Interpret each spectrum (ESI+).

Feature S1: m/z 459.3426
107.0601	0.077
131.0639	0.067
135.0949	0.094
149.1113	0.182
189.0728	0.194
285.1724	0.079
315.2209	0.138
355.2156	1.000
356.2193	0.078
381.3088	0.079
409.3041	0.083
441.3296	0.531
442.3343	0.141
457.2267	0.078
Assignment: Losses from the precursor: H2O to 441.3296. Fragments with one fitting formula: 107.0601 C6H7N2+. Observed at 6.2 min.

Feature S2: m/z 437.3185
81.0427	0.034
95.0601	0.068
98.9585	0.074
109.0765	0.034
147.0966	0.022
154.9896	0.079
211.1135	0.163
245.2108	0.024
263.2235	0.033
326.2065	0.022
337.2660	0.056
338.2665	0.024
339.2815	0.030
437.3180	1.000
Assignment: Fragments with one fitting formula: 109.0765 C6H9N2+, 95.0601 C5H7N2+. Observed at 6.4 min.

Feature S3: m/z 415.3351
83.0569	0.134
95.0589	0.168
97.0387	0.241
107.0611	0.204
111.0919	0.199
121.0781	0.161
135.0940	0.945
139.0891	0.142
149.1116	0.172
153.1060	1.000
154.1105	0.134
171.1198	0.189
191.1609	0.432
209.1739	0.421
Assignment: Fragments with one fitting formula: 111.0919 C6H11N2+. Observed at 6.4 min.

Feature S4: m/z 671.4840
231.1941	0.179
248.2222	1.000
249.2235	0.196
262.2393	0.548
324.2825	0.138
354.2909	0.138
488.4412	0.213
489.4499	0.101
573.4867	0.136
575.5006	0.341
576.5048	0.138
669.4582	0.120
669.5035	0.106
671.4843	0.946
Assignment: No annotation. Observed at 6.5 min.

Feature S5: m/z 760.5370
245.2114	0.327 <C14H29O3+>
262.2401	0.610
263.2250	0.346 <C17H29NO+•>
268.2509	0.268
280.2509	0.793
300.2788	0.435
498.3743	0.217 <C26H53NNaO6+>
502.4058	0.156
562.5150	0.508 <C34H69NNaO3+>
563.5190	0.190
580.5286	1.000
581.5322	0.472
758.5966	0.219
760.5385	0.386 <precursor>
Assignment: Best ion formula, uncertain: C42H75NNaO9+. This ion alone may not settle the call. Observed at 6.7 min.

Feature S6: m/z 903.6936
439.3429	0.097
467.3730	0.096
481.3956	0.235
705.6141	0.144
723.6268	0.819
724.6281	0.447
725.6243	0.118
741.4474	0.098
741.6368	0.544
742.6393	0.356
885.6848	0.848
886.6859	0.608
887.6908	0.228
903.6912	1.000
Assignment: Losses from the precursor: C6H10O5 to 741.6368, C6H12O6 to 723.6268. Observed at 6.8 min.

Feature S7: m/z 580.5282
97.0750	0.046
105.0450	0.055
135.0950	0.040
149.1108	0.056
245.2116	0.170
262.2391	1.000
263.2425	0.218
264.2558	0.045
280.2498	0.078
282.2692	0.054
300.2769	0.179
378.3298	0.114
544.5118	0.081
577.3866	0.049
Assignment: Ranked ion formulas (unconfirmed): C36H70NO4+, score 0.11. Fragments with one fitting formula: 105.0450 C6H5N2+. Observed at 7.9 min.

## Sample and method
Organism: Scutiger ellisii
MS platform: impact HD
Study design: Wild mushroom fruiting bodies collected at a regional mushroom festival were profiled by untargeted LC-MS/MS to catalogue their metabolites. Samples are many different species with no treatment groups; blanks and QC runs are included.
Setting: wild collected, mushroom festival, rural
Extract: methanol
Material: mushroom fruiting body tissue
Study: Mount Pisgah Mushrooms 2019 Samples
